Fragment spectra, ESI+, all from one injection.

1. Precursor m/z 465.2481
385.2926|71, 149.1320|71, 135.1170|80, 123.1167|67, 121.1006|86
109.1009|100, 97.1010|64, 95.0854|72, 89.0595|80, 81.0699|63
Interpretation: Ion formula probably C20H42NaO8S+. A better scan would help confirm this. Retention time: 10.5 min.
Peak assignments: 385.2926 = C20H42NaO5+ (loss of SO3) | 149.1320 = C11H17+ | 135.1170 = C10H15+ | 123.1167 = C9H15+ | 121.1006 = C9H13+ | 109.1009 = C8H13+ | 97.1010 = C7H13+ | 95.0854 = C7H11+ | 89.0595 = C4H9O2+ | 81.0699 = C6H9+
Chance of each structure for C20H42O8S [M+Na]+: 0.15 CCCCCCCCCCCCOCCOCCOCCOCCOS(=O)(=O)O | 0.85 something else

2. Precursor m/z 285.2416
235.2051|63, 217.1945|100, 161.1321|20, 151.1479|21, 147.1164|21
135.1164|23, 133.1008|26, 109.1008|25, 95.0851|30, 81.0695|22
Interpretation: The ion is C17H33O3+. Retention time: 10.5 min.
Peak assignments: 235.2051 = C16H27O+ (loss of CH6O2) | 217.1945 = C16H25+ (loss of CH8O3) | 151.1479 = C11H19+ (loss of C6H14O3) | 147.1164 = C11H15+ (loss of C6H18O3) | 135.1164 = C10H15+ (loss of C7H18O3) | 133.1008 = C10H13+ (loss of C7H20O3) | 109.1008 = C8H13+ (loss of C9H20O3) | 95.0851 = C7H11+ (loss of C10H22O3) | 81.0695 = C6H9+

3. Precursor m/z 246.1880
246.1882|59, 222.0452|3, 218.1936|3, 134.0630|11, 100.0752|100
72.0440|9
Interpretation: Ion formula probably C13H28NOS+. Retention time: 10.5 min.
Peak assignments: 246.1882 = C13H28NOS+ precursor | 134.0630 = C5H12NOS+ (loss of C8H16) | 100.0752 = C5H10NO+ (loss of C8H18S) | 72.0440 = C3H6NO+ (loss of C10H22S)
Chance of each structure for C13H27NOS [M+H]+: 0.49 S-octyl N,N-diethylcarbamothioate, CCCCCCCCSC(=O)N(CC)CC | 0.51 something else

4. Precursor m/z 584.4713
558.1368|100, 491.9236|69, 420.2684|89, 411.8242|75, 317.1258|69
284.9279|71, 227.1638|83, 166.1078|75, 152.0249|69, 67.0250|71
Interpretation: The ion is C30H66NO9+. A better scan would help confirm this. Retention time: 10.6 min.

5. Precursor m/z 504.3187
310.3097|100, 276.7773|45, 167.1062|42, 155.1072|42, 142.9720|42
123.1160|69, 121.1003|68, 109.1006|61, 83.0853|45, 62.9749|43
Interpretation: Likely siloxane background ion. A better scan would help confirm this. Retention time: 10.7 min.

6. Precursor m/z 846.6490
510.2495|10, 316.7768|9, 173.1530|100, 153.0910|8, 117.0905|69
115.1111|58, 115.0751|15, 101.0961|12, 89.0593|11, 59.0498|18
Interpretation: Ion formula probably C43H92NO14+. Retention time: 10.8 min.
Peak assignments: 173.1530 = C10H21O2+ | 153.0910 = C9H13O2+ | 117.0905 = C6H13O2+ | 115.1111 = C7H15O+ | 115.0751 = C6H11O2+ | 101.0961 = C6H13O+ | 89.0593 = C4H9O2+ | 59.0498 = C3H7O+
Chance of each structure for C43H88O14 [M+NH4]+: 0.13 CCCCOCC(C)OCC(C)OCC(C)OCC(C)OCC(C)OCC(C)OCC(C)OCC(C)OCC(C)OCC(C)OCC(C)OCC(C)OCC(C)O (in silico) | 0.07 CCCCOC(C)COC(C)COC(C)COC(C)COC(C)COC(C)COC(C)COC(C)COC(C)COC(C)COC(C)COC(C)COC(C)CO | 0.04 CCCCOCCCOCCCOCCCOCCCOCCCOCCCOCCCOCCCOCCCOCCCOCCCOCCCOCCCO | 0.76 something else

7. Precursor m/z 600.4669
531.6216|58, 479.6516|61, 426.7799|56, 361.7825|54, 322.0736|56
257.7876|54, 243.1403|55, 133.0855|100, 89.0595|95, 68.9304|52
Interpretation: Polidocanol, CCCCCCCCCCCCOCCOCCOCCOCCOCCOCCOCCOCCOCCO or a close isomer (C30H62O10, [M+NH4]+). Retention time: 11.0 min.

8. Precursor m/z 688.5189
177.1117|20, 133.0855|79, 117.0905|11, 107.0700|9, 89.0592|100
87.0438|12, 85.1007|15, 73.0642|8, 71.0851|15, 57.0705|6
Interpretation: Tentatively CCCCCCCCCCCCOCCOCCOCCOCCOCCOCCOCCOCCOCCOCCOCCO or a related isomer (C34H70O12, [M+NH4]+). Likely class: Organooxygen compounds. Retention time: 11.0 min.
Peak assignments: 177.1117 = C8H17O4+ | 133.0855 = C6H13O3+ | 117.0905 = C6H13O2+ | 107.0700 = C4H11O3+ | 89.0592 = C4H9O2+ | 87.0438 = C4H7O2+ | 85.1007 = C6H13+ | 73.0642 = C4H9O+ | 71.0851 = C5H11+ | 57.0705 = C4H9+
Chance of each structure for C34H70O12 [M+NH4]+: 0.55 CCCCCCCCCCCCOCCOCCOCCOCCOCCOCCOCCOCCOCCOCCOCCO | 0.45 something else

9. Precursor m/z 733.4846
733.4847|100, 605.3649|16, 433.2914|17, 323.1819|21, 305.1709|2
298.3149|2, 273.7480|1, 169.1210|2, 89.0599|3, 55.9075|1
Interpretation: C40H70NaO10+; most likely C40H70O10 as [M+Na]+. No structure assigned. Retention time: 11.1 min.
Peak assignments: 733.4847 = C40H70NaO10+ precursor | 605.3649 = C32H54NaO9+ (loss of C8H16O) | 323.1819 = C16H28NaO5+ | 305.1709 = C16H26NaO4+ | 169.1210 = C10H17O2+

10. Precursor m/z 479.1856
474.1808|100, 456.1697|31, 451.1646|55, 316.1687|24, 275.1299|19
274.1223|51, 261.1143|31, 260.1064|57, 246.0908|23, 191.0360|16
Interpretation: Unassigned. Retention time: 11.2 min.

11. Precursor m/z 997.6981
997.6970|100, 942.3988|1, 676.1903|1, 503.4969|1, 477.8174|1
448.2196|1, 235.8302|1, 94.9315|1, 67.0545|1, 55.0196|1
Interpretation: Ion formula probably C50H102NaO17+. This ion alone may not settle the call. Retention time: 11.5 min.

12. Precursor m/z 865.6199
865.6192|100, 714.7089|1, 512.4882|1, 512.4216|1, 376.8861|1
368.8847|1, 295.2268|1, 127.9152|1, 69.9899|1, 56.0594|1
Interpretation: Ion formula probably C44H90NaO14+. This ion alone may not settle the call. Retention time: 11.5 min.

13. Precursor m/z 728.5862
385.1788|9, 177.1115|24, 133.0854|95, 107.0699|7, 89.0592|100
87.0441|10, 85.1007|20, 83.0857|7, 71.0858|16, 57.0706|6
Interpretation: Tentatively CCCCCCCCCCCCCCCCCCOCCOCCOCCOCCOCCOCCOCCOCCOCCOCCO or a related isomer (C38H78O11, [M+NH4]+). Retention time: 11.6 min.
Peak assignments: 107.0699 = C4H11O3+ | 87.0441 = C4H7O2+ | 85.1007 = C6H13+ | 83.0857 = C6H11+ | 71.0858 = C5H11+ | 57.0706 = C4H9+
Chance of each structure for C38H78O11 [M+NH4]+: 0.66 CCCCCCCCCCCCCCCCCCOCCOCCOCCOCCOCCOCCOCCOCCOCCOCCO | 0.34 something else

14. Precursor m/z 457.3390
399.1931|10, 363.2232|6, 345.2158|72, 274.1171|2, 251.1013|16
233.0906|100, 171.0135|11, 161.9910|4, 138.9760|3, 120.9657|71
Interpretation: Likely Tris(2-ethylhexyl)phosphate, CCCCC(CC)COP(=O)(OCC(CC)CCCC)OCC(CC)CCCC (C24H51O4P, [M+Na]+). Retention time: 12.0 min.
Peak assignments: 345.2158 = C16H35NaO4P+ (loss of C8H16) | 233.0906 = C8H19NaO4P+
Chance of each structure for C24H51O4P [M+Na]+: 0.85 Tris(2-ethylhexyl)phosphate, CCCCC(CC)COP(=O)(OCC(CC)CCCC)OCC(CC)CCCC | 0.05 trioctyl phosphate, CCCCCCCCOP(=O)(OCCCCCCCC)OCCCCCCCC | 0.10 something else

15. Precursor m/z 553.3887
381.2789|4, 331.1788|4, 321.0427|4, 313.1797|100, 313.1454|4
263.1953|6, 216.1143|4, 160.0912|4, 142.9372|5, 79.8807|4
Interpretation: Ion formula probably C30H58NaO5S+. A better scan would help confirm this. Retention time: 12.3 min.
Peak assignments: 313.1797 = C15H30NaO3S+
Chance of each structure for C30H58O5S [M+Na]+: 0.24 Didodecyl 3,3'-sulphinylbispropionate, CCCCCCCCCCCCOC(=O)CC[S+]([O-])CCC(=O)OCCCCCCCCCCCC | 0.76 something else

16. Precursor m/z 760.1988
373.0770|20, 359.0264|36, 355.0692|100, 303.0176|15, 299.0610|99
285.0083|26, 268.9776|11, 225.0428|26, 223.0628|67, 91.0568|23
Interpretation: Likely siloxane background ion. Retention time: 12.9 min.

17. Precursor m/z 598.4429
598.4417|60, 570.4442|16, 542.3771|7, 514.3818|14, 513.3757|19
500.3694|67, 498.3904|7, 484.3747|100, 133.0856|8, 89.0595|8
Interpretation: Fragments with one fitting formula: 133.0856 C6H13O3+, 89.0595 C4H9O2+. Retention time: 13.0 min.

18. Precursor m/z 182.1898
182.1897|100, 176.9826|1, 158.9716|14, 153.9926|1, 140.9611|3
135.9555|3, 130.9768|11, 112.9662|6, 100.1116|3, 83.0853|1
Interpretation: Ion formula probably C12H24N+. The call may need more than this one scan. Retention time: 13.9 min.

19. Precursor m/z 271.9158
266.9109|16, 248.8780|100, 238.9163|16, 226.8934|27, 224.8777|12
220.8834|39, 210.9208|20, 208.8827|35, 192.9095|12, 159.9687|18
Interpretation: Likely inorganic or metal-containing ion. Retention time: 14.0 min.

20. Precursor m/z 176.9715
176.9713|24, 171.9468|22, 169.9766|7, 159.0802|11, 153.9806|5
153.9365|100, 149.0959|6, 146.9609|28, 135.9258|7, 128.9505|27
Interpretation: Likely inorganic or metal-containing ion. Retention time: 14.1 min.

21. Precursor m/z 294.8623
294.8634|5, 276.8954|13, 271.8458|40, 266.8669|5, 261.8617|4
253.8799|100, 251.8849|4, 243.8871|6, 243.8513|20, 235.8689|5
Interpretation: Likely inorganic or metal-containing ion. Retention time: 14.1 min.

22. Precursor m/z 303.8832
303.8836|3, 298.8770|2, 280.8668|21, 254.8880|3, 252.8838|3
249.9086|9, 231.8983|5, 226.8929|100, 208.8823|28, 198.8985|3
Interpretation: Likely inorganic or metal-containing ion. Retention time: 14.2 min.

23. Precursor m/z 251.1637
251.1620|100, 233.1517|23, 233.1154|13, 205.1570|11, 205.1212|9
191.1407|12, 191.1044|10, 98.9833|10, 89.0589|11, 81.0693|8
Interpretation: The ion is C15H23O3+. Retention time: 14.4 min.

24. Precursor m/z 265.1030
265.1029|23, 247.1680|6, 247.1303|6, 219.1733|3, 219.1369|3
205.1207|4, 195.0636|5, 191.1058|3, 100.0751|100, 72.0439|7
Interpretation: Ranked ion formulas (unconfirmed): C9H17N2O7+, score 0.83. If right, neutral C9H16N2O7, [M+H]+. If C9H17N2O7+: peaks explained: 100.0751 C5H10NO+, 72.0439 C3H6NO+. Retention time: 14.5 min.

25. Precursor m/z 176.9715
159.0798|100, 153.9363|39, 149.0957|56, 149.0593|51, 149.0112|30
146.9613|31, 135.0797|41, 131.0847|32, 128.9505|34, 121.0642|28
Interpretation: Precursor loses CH2O to 146.9613. Retention time: 14.8 min.

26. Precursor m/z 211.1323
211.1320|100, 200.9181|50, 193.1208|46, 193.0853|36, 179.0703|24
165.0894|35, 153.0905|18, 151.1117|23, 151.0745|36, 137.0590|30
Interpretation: C12H19O3+; most likely C12H18O3 as [M+H]+. No structure assigned. Retention time: 14.9 min.
Peak assignments: 211.1320 = C12H19O3+ precursor | 193.1208 = C12H17O2+ (loss of H2O) | 153.0905 = C9H13O2+ (loss of C3H6O) | 151.1117 = C10H15O+ (loss of C2H4O2) | 151.0745 = C9H11O2+ (loss of C3H8O) | 137.0590 = C8H9O2+ (loss of C4H10O)

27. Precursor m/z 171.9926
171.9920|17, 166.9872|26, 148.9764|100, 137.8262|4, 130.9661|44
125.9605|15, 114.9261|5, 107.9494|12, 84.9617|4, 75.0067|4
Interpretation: Likely inorganic or metal-containing ion. Retention time: 14.9 min.

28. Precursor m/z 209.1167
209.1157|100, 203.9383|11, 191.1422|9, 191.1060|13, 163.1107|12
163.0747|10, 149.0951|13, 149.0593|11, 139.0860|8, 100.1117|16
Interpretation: Ion formula probably C12H17O3+. Retention time: 15.0 min.
Peak assignments: 209.1157 = C12H17O3+ precursor | 191.1060 = C12H15O2+ (loss of H2O) | 163.1107 = C11H15O+ (loss of CH2O2) | 163.0747 = C10H11O2+ (loss of C2H6O) | 149.0951 = C10H13O+ (loss of C2H4O2) | 149.0593 = C9H9O2+ (loss of C3H8O)

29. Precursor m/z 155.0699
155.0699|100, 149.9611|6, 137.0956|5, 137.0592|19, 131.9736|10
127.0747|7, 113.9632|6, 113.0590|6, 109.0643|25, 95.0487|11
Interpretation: C8H11O3+; most likely C8H10O3 as [M+H]+. No structure assigned. Retention time: 15.1 min.
Peak assignments: 155.0699 = C8H11O3+ precursor | 137.0592 = C8H9O2+ (loss of H2O) | 127.0747 = C7H11O2+ (loss of CO) | 113.0590 = C6H9O2+ (loss of C2H2O) | 109.0643 = C7H9O+ (loss of CH2O2) | 95.0487 = C6H7O+ (loss of C2H4O2)

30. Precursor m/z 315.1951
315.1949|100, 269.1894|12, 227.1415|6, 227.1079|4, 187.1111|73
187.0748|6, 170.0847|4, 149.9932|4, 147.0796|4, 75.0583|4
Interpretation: Tentatively CC(C)c1ccc2c(c1)C(=O)CC1C(C)(C(=O)O)CCCC21C (C20H26O3, [M+H]+). Likely class: Prenol lipids. A better scan would help confirm this. Retention time: 15.3 min.
Peak assignments: 315.1949 = C20H27O3+ precursor | 269.1894 = C19H25O+ (loss of CH2O2) | 227.1415 = C16H19O+ (loss of C4H8O2) | 187.1111 = C13H15O+ (loss of C7H12O2) | 187.0748 = C12H11O2+ (loss of C8H16O) | 147.0796 = C10H11O+ (loss of C10H16O2)
Chance of each structure for C20H26O3 [M+H]+: 0.63 CC(C)c1ccc2c(c1)C(=O)CC1C(C)(C(=O)O)CCCC21C | 0.05 CC(C)c1ccc2c(c1)C(=O)CC1C(C)(C)CCCC21C(=O)O | 0.05 CC(C)c1ccc2c(c1)C(=O)CC1C(C)(OC=O)CCCC21C | 0.04 CC(C)c1ccc2c(c1)CC(=O)C1C(C)(C(=O)O)CCCC21C | 0.04 CC(C)c1ccc2c(c1)C(=O)CC1(C)C(C(=O)O)CCCC21C | 0.19 something else

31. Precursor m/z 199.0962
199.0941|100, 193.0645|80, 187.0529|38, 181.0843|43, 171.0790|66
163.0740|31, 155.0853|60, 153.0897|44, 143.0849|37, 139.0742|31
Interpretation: The ion is C10H15O4+. This ion alone may not settle the call. Retention time: 15.7 min.

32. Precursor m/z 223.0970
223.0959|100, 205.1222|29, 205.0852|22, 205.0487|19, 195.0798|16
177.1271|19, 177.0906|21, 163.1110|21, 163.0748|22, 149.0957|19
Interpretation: The ion is C12H15O4+. Retention time: 15.9 min.
Peak assignments: 223.0959 = C12H15O4+ precursor | 205.0852 = C12H13O3+ (loss of H2O) | 177.0906 = C11H13O2+ (loss of CH2O2) | 163.0748 = C10H11O2+ (loss of C2H4O2) | 149.0957 = C10H13O+ (loss of C2H2O3)

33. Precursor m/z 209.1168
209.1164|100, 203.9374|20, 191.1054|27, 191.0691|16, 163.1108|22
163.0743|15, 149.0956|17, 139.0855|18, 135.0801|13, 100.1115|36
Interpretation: Ion formula probably C12H17O3+. Retention time: 15.9 min.
Peak assignments: 209.1164 = C12H17O3+ precursor | 191.1054 = C12H15O2+ (loss of H2O) | 163.1108 = C11H15O+ (loss of CH2O2) | 163.0743 = C10H11O2+ (loss of C2H6O) | 149.0956 = C10H13O+ (loss of C2H4O2) | 135.0801 = C9H11O+ (loss of C3H6O2)

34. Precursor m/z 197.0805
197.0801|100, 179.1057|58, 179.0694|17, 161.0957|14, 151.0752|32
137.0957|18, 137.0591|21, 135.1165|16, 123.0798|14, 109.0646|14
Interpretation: The ion is C10H13O4+. Retention time: 15.9 min.

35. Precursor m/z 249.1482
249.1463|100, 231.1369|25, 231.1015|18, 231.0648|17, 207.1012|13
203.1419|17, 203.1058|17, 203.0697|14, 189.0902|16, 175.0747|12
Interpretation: C15H21O3+; most likely C15H20O3 as [M+H]+. No structure assigned. Retention time: 15.9 min.
Peak assignments: 249.1463 = C15H21O3+ precursor | 231.1369 = C15H19O2+ (loss of H2O) | 207.1012 = C12H15O3+ (loss of C3H6) | 203.1419 = C14H19O+ (loss of CH2O2) | 203.1058 = C13H15O2+ (loss of C2H6O) | 189.0902 = C12H13O2+ (loss of C3H8O) | 175.0747 = C11H11O2+ (loss of C4H10O)

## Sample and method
Source given for the study: environmental samples
Instrument: LTQ Orbitrap Elite
Latitude and longitude as deposited: 32.63 N, 117.14 W
Material: aerosol
Method: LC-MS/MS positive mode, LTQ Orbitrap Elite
Setting: coastal air
Title: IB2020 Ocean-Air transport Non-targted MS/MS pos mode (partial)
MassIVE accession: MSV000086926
